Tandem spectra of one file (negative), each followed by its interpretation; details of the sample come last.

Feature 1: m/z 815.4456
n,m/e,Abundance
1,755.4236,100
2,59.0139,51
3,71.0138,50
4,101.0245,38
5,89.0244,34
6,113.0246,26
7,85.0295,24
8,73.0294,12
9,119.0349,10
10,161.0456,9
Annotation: Ion C41H67O16-, likely [M+CH3COO]- of C39H64O14; structure open. Collision energy 27.5.
Annotated peaks: 59.0139 C2H3O2- | 71.0138 C3H3O2- | 73.0294 C3H5O2- | 85.0295 C4H5O2- | 89.0244 C3H5O3- | 101.0245 C4H5O3- | 113.0246 C5H5O3- | 119.0349 C4H7O4- | 161.0456 C6H9O5- | 755.4236 C39H63O14- loss of C2H4O2

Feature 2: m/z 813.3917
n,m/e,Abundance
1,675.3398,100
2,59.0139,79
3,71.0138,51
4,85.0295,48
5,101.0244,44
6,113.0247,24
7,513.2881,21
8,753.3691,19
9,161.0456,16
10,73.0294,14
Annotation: Tentatively COC1C(O)C(OC2CCC3(C)C(CCC4C3CCC3(C)C(C5=CC(=O)OC5)C(OC(C)=O)CC43O)C2)OC(C)C1OC1OC(CO)C(O)C(O)C1O or a related isomer (C38H58O15, [M+CH3COO]-). Likely class: Steroids and steroid derivatives. Collision energy 27.5.
Chance of each structure for C38H58O15 [M+CH3COO]-: 0.21 COC1C(O)C(OC2CCC3(C)C(CCC4C3CCC3(C)C(C5=CC(=O)OC5)C(OC(C)=O)CC43O)C2)OC(C)C1OC1OC(CO)C(O)C(O)C1O | 0.79 none of these
Annotated peaks: 59.0139 C2H3O2- | 71.0138 C3H3O2- | 73.0294 C3H5O2- | 85.0295 C4H5O2- | 101.0244 C4H5O3- | 113.0247 C5H5O3- | 161.0456 C6H9O5- | 675.3398 C36H51O12- loss of C4H10O5 | 753.3691 C38H57O15- loss of C2H4O2

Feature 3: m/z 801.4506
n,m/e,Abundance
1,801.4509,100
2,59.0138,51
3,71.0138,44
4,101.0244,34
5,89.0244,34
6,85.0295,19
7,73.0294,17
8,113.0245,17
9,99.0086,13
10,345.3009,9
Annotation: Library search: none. No formula scored well. Fragments with one fitting formula: 113.0245 C5H5O3-, 101.0244 C4H5O3-, 99.0086 C4H3O3-, 89.0244 C3H5O3-, 85.0295 C4H5O2-, 73.0294 C3H5O2-, 71.0138 C3H3O2-, 59.0138 C2H3O2-. Commonly read as 113.0245 (hexuronic acid or hexose fragment), 89.0244 (lactate), though other structures fit. Collision energy 27.5.

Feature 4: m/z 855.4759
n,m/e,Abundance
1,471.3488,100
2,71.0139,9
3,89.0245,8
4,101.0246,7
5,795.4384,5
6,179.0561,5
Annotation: Tentatively Dipsacussaponin A, CC1(C)CCC2(C(=O)OC3OC(COC4OC(CO)C(O)C(O)C4O)C(O)C(O)C3O)CCC3(C)C(=CCC4C5(C)CCC(O)C(C)(CO)C5CCC43C)C2C1 or a related isomer (C42H68O14, [M+CH3COO]-). Likely class: Prenol lipids. Collision energy 27.5.
Chance of each structure for C42H68O14 [M+CH3COO]-: 0.08 CC1(C)CCC2(C(=O)OC3OC(CO)C(OC4OC(CO)C(O)C(O)C4O)C(O)C3O)C(O)CC3(C)C(=CCC4C5(C)CCC(O)C(C)(C)C5CCC43C)C2C1 | 0.06 CC1(C)CCC2(C(=O)OC3OC(COC4OC(CO)C(O)C(O)C4O)C(O)C(O)C3O)C(O)CC3(C)C(=CCC4C5(C)CCC(O)C(C)(C)C5CCC43C)C2C1 | 0.06 Dipsacussaponin A, CC1(C)CCC2(C(=O)OC3OC(COC4OC(CO)C(O)C(O)C4O)C(O)C(O)C3O)CCC3(C)C(=CCC4C5(C)CCC(O)C(C)(CO)C5CCC43C)C2C1 | 0.80 none of these
Annotated peaks: 71.0139 C3H3O2- | 89.0245 C3H5O3- | 101.0246 C4H5O3- | 179.0561 C6H11O6- | 471.3488 C30H47O4-

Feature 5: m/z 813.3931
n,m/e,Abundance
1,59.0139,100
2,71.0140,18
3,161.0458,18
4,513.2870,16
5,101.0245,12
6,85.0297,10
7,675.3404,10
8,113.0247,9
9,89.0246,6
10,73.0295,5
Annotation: Tentatively COC1C(O)C(OC2CCC3(C)C(CCC4C3CCC3(C)C(C5=CC(=O)OC5)C(OC(C)=O)CC43O)C2)OC(C)C1OC1OC(CO)C(O)C(O)C1O or a related isomer (C38H58O15, [M+CH3COO]-). Likely class: Steroids and steroid derivatives. Collision energy 27.5.
Chance of each structure for C38H58O15 [M+CH3COO]-: 0.21 COC1C(O)C(OC2CCC3(C)C(CCC4C3CCC3(C)C(C5=CC(=O)OC5)C(OC(C)=O)CC43O)C2)OC(C)C1OC1OC(CO)C(O)C(O)C1O | 0.79 none of these
Annotated peaks: 59.0139 C2H3O2- | 71.0140 C3H3O2- | 73.0295 C3H5O2- | 85.0297 C4H5O2- | 89.0246 C3H5O3- | 101.0245 C4H5O3- | 113.0247 C5H5O3- | 161.0458 C6H9O5- | 513.2870 C30H41O7- | 675.3404 C36H51O12- loss of C4H10O5

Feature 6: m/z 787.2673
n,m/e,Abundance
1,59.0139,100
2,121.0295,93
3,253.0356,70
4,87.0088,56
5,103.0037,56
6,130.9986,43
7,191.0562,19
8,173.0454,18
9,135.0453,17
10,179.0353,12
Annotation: Best ion formula, uncertain: C35H47O20-. Collision energy 27.5.
Annotated peaks: 59.0139 C2H3O2- | 87.0088 C3H3O3- | 103.0037 C3H3O4- | 121.0295 C7H5O2- | 130.9986 C4H3O5- | 135.0453 C8H7O2- | 173.0454 C7H9O5- | 179.0353 C9H7O4- | 191.0562 C7H11O6- | 253.0356 C11H9O7-

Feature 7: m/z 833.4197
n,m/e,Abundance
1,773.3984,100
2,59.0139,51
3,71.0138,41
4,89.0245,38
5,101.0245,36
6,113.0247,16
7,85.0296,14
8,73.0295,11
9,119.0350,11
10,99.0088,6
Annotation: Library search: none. No formula scored well. Precursor loses C2H4O2 to 773.3984. Fragments with one fitting formula: 119.0350 C4H7O4-, 113.0247 C5H5O3-, 101.0245 C4H5O3-, 99.0088 C4H3O3-, 89.0245 C3H5O3-, 85.0296 C4H5O2-, 73.0295 C3H5O2-, 71.0138 C3H3O2-, 59.0139 C2H3O2-. Commonly read as 113.0247 (hexuronic acid or hexose fragment), 89.0245 (lactate), though other structures fit. Collision energy 27.5.

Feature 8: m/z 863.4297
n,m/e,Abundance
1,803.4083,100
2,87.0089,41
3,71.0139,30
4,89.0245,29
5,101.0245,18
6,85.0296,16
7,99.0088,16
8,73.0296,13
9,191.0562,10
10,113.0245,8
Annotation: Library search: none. No formula scored well. Precursor loses C2H4O2 to 803.4083. Fragments with one fitting formula: 113.0245 C5H5O3-, 101.0245 C4H5O3-, 99.0088 C4H3O3-, 89.0245 C3H5O3-, 87.0089 C3H3O3-, 85.0296 C4H5O2-, 73.0296 C3H5O2-, 71.0139 C3H3O2-. Commonly read as 89.0245 (lactate), though other structures fit. Collision energy 27.5.

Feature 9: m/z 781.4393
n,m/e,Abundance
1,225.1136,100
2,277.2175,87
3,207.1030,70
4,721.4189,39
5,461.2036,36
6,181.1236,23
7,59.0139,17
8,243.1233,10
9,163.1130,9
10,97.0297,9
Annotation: Best ion formula, uncertain: C41H65O14-. Collision energy 27.5.
Annotated peaks: 59.0139 C2H3O2- | 97.0297 C5H5O2- | 163.1130 C11H15O- | 181.1236 C11H17O2- | 207.1030 C12H15O3- | 225.1136 C12H17O4- | 243.1233 C12H19O5- | 277.2175 C18H29O2- | 461.2036 C21H33O11- | 721.4189 C39H61O12- loss of C2H4O2

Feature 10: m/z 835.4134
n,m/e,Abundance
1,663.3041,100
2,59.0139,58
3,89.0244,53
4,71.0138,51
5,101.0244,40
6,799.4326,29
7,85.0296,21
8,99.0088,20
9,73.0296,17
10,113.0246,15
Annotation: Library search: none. No formula scored well. Fragments with one fitting formula: 113.0246 C5H5O3-, 101.0244 C4H5O3-, 99.0088 C4H3O3-, 89.0244 C3H5O3-, 85.0296 C4H5O2-, 73.0296 C3H5O2-, 71.0138 C3H3O2-, 59.0139 C2H3O2-. Commonly read as 89.0244 (lactate), though other structures fit. Collision energy 27.5.

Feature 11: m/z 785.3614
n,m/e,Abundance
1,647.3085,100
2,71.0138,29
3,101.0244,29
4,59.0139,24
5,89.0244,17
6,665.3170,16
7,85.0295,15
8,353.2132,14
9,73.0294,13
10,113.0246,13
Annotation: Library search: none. No formula scored well. Fragments with one fitting formula: 113.0246 C5H5O3-, 101.0244 C4H5O3-, 89.0244 C3H5O3-, 85.0295 C4H5O2-, 73.0294 C3H5O2-, 71.0138 C3H3O2-, 59.0139 C2H3O2-. Commonly read as 89.0244 (lactate), though other structures fit. Collision energy 27.5.

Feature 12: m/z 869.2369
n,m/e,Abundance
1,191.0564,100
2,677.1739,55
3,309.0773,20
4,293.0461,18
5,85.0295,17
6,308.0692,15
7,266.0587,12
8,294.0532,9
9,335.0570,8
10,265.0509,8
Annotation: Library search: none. No formula scored well. Fragments with one fitting formula: 85.0295 C4H5O2-. Collision energy 27.5.

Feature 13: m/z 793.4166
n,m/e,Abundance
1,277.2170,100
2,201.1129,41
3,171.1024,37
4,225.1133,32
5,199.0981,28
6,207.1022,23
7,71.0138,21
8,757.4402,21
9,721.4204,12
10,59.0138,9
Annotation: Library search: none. No formula scored well. Precursor loses HCl to 757.4402. Fragments with one fitting formula: 171.1024 C9H15O3-, 71.0138 C3H3O2-, 59.0138 C2H3O2-. Collision energy 27.5.

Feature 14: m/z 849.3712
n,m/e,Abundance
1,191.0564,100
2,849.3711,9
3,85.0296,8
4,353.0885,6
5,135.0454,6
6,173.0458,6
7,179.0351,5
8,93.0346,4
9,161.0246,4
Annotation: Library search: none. No formula scored well. Fragments with one fitting formula: 173.0458 C7H9O5-, 85.0296 C4H5O2-. Collision energy 27.5.

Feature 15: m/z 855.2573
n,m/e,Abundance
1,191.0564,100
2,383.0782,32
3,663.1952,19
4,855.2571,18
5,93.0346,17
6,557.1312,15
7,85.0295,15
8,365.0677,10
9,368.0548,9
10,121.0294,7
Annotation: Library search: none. No formula scored well. Fragments with one fitting formula: 93.0346 C6H5O-, 85.0295 C4H5O2-. Commonly read as 93.0346 (phenolate), though other structures fit. Collision energy 27.5.

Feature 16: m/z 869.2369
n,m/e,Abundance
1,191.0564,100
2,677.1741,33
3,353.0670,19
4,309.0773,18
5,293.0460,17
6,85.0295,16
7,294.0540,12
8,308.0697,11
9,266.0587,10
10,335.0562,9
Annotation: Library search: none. No formula scored well. Fragments with one fitting formula: 85.0295 C4H5O2-. Collision energy 27.5.

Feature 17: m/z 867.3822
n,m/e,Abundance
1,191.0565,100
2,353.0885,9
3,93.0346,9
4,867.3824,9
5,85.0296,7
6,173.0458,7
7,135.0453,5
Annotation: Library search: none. No formula scored well. Fragments with one fitting formula: 173.0458 C7H9O5-, 93.0346 C6H5O-, 85.0296 C4H5O2-. Collision energy 27.5.

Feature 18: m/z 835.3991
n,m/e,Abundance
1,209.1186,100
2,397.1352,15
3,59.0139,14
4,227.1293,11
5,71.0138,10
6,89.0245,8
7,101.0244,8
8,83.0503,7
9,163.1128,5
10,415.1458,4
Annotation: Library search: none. No formula scored well. Fragments with one fitting formula: 163.1128 C11H15O-, 101.0244 C4H5O3-, 89.0245 C3H5O3-, 83.0503 C5H7O-, 71.0138 C3H3O2-, 59.0139 C2H3O2-. Collision energy 27.5.

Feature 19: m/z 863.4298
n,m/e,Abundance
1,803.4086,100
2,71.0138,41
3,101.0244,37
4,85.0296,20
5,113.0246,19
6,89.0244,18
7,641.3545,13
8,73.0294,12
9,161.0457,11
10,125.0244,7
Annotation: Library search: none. No formula scored well. Precursor loses C2H4O2 to 803.4086. Fragments with one fitting formula: 161.0457 C6H9O5-, 125.0244 C6H5O3-, 113.0246 C5H5O3-, 101.0244 C4H5O3-, 89.0244 C3H5O3-, 85.0296 C4H5O2-, 73.0294 C3H5O2-, 71.0138 C3H3O2-. Commonly read as 113.0246 (hexuronic acid or hexose fragment), 89.0244 (lactate), though other structures fit. Collision energy 27.5.

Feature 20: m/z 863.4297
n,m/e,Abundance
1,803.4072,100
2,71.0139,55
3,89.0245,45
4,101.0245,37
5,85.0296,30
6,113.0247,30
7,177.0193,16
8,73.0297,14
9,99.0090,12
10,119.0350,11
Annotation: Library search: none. No formula scored well. Fragments with one fitting formula: 119.0350 C4H7O4-, 113.0247 C5H5O3-, 101.0245 C4H5O3-, 99.0090 C4H3O3-, 89.0245 C3H5O3-, 85.0296 C4H5O2-, 73.0297 C3H5O2-, 71.0139 C3H3O2-. Commonly read as 113.0247 (hexuronic acid or hexose fragment), 89.0245 (lactate), though other structures fit. Collision energy 27.5.

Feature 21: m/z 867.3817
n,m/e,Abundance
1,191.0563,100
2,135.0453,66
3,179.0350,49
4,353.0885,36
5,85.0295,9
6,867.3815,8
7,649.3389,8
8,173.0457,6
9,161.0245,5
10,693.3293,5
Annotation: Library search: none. No formula scored well. Fragments with one fitting formula: 173.0457 C7H9O5-, 85.0295 C4H5O2-. Collision energy 27.5.

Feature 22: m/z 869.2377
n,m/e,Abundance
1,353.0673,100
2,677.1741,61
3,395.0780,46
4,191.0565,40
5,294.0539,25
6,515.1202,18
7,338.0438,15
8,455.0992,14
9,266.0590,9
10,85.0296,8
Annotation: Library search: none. No formula scored well. Fragments with one fitting formula: 85.0296 C4H5O2-. Collision energy 27.5.

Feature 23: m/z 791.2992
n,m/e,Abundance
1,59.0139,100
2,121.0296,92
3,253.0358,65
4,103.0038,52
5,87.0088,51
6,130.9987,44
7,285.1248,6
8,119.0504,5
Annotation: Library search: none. No formula scored well. Fragments with one fitting formula: 103.0038 C3H3O4-, 87.0088 C3H3O3-, 59.0139 C2H3O2-. Collision energy 27.5.

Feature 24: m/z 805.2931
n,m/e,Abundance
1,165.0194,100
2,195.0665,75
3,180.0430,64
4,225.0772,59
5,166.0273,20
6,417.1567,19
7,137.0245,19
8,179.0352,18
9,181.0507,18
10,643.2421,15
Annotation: Tentatively COc1cc(C(O)C(CO)Oc2c(OC)cc(C3OCC4C(c5cc(OC)c(OC6OC(CO)C(O)C(O)C6O)c(OC)c5)OCC34)cc2OC)cc(OC)c1O or a related isomer (C39H50O18, [M-H]-). Likely class: Lignan glycosides. Collision energy 27.5.
Annotated peaks: 137.0245 C7H5O3- | 165.0194 C8H5O4- | 166.0273 C8H6O4-• | 179.0352 C9H7O4- | 180.0430 C9H8O4-• | 181.0507 C9H9O4- | 195.0665 C10H11O4- | 225.0772 C11H13O5- | 417.1567 C22H25O8- | 643.2421 C33H39O13- loss of C6H10O5

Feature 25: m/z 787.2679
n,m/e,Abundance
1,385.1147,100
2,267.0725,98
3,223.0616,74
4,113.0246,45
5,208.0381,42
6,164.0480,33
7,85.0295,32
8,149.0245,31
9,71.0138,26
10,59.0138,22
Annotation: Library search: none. No formula scored well. Fragments with one fitting formula: 113.0246 C5H5O3-, 85.0295 C4H5O2-, 71.0138 C3H3O2-, 59.0138 C2H3O2-. Commonly read as 113.0246 (hexuronic acid or hexose fragment), though other structures fit. Collision energy 27.5.

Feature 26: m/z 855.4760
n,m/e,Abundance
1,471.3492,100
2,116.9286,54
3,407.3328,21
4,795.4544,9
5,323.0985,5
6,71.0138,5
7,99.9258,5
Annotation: Tentatively Dipsacussaponin A, CC1(C)CCC2(C(=O)OC3OC(COC4OC(CO)C(O)C(O)C4O)C(O)C(O)C3O)CCC3(C)C(=CCC4C5(C)CCC(O)C(C)(CO)C5CCC43C)C2C1 or a related isomer (C42H68O14, [M+CH3COO]-). Likely class: Prenol lipids. Collision energy 27.5.
Chance of each structure for C42H68O14 [M+CH3COO]-: 0.08 CC1(C)CCC2(C(=O)OC3OC(CO)C(OC4OC(CO)C(O)C(O)C4O)C(O)C3O)C(O)CC3(C)C(=CCC4C5(C)CCC(O)C(C)(C)C5CCC43C)C2C1 | 0.06 CC1(C)CCC2(C(=O)OC3OC(COC4OC(CO)C(O)C(O)C4O)C(O)C(O)C3O)C(O)CC3(C)C(=CCC4C5(C)CCC(O)C(C)(C)C5CCC43C)C2C1 | 0.06 Dipsacussaponin A, CC1(C)CCC2(C(=O)OC3OC(COC4OC(CO)C(O)C(O)C4O)C(O)C(O)C3O)CCC3(C)C(=CCC4C5(C)CCC(O)C(C)(CO)C5CCC43C)C2C1 | 0.80 none of these
Annotated peaks: 71.0138 C3H3O2- | 323.0985 C12H19O10- | 407.3328 C29H43O- | 471.3492 C30H47O4- | 795.4544 C42H67O14- loss of C2H4O2

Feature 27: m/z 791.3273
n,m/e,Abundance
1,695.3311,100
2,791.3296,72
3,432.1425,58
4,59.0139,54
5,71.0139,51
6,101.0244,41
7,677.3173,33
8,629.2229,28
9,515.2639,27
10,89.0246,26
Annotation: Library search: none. No formula scored well. Fragments with one fitting formula: 101.0244 C4H5O3-, 89.0246 C3H5O3-, 71.0139 C3H3O2-, 59.0139 C2H3O2-. Commonly read as 89.0246 (lactate), though other structures fit. Collision energy 27.5.

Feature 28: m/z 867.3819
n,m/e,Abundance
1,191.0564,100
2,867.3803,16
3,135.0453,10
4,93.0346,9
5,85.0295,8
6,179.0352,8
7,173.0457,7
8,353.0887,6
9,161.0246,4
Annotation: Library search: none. No formula scored well. Fragments with one fitting formula: 173.0457 C7H9O5-, 93.0346 C6H5O-, 85.0295 C4H5O2-. Collision energy 27.5.

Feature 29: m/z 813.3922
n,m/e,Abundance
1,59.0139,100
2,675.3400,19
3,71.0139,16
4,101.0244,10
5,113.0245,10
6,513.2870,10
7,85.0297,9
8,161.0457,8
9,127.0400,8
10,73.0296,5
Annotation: Tentatively COC1C(O)C(OC2CCC3(C)C(CCC4C3CCC3(C)C(C5=CC(=O)OC5)C(OC(C)=O)CC43O)C2)OC(C)C1OC1OC(CO)C(O)C(O)C1O or a related isomer (C38H58O15, [M+CH3COO]-). Likely class: Steroids and steroid derivatives. Collision energy 27.5.
Chance of each structure for C38H58O15 [M+CH3COO]-: 0.21 COC1C(O)C(OC2CCC3(C)C(CCC4C3CCC3(C)C(C5=CC(=O)OC5)C(OC(C)=O)CC43O)C2)OC(C)C1OC1OC(CO)C(O)C(O)C1O | 0.79 none of these
Annotated peaks: 59.0139 C2H3O2- | 71.0139 C3H3O2- | 73.0296 C3H5O2- | 85.0297 C4H5O2- | 101.0244 C4H5O3- | 113.0245 C5H5O3- | 127.0400 C6H7O3- | 161.0457 C6H9O5- | 513.2870 C30H41O7- | 675.3400 C36H51O12- loss of C4H10O5

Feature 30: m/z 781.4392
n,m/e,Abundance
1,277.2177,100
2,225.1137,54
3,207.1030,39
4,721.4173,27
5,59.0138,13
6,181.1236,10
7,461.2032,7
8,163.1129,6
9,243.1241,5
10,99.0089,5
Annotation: Best ion formula, uncertain: C41H65O14-. Collision energy 27.5.
Annotated peaks: 59.0138 C2H3O2- | 99.0089 C4H3O3- | 163.1129 C11H15O- | 181.1236 C11H17O2- | 207.1030 C12H15O3- | 225.1137 C12H17O4- | 243.1241 C12H19O5- | 277.2177 C18H29O2- | 461.2032 C21H33O11- | 721.4173 C39H61O12- loss of C2H4O2

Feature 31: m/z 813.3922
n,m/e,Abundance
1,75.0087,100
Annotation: Best ion formula, uncertain: C40H61O17-. Collision energy 27.5.
Annotated peaks: 75.0087 C2H3O3-

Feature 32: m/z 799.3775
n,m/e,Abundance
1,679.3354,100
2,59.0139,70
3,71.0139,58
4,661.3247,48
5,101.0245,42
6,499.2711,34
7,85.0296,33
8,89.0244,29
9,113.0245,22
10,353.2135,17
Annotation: Best ion formula, uncertain: C39H59O17-. Collision energy 27.5.
Annotated peaks: 59.0139 C2H3O2- | 71.0139 C3H3O2- | 85.0296 C4H5O2- | 89.0244 C3H5O3- | 101.0245 C4H5O3- | 113.0245 C5H5O3- | 353.2135 C23H29O3- | 499.2711 C29H39O7- | 661.3247 C35H49O12- loss of C4H10O5 | 679.3354 C35H51O13- loss of C4H8O4

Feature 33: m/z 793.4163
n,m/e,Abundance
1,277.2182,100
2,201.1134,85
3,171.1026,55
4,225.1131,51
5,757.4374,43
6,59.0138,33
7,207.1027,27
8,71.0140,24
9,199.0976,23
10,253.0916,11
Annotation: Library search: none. No formula scored well. Fragments with one fitting formula: 171.1026 C9H15O3-, 71.0140 C3H3O2-, 59.0138 C2H3O2-. Collision energy 27.5.

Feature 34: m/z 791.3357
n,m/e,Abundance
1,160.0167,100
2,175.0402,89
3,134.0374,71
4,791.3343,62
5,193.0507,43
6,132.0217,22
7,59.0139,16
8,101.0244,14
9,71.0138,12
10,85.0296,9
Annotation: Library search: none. No formula scored well. Fragments with one fitting formula: 101.0244 C4H5O3-, 85.0296 C4H5O2-, 71.0138 C3H3O2-, 59.0139 C2H3O2-. Collision energy 27.5.

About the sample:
Source given for the study: Crataegus pinnatifida
Mass spectrometer: Q Exactive
Study: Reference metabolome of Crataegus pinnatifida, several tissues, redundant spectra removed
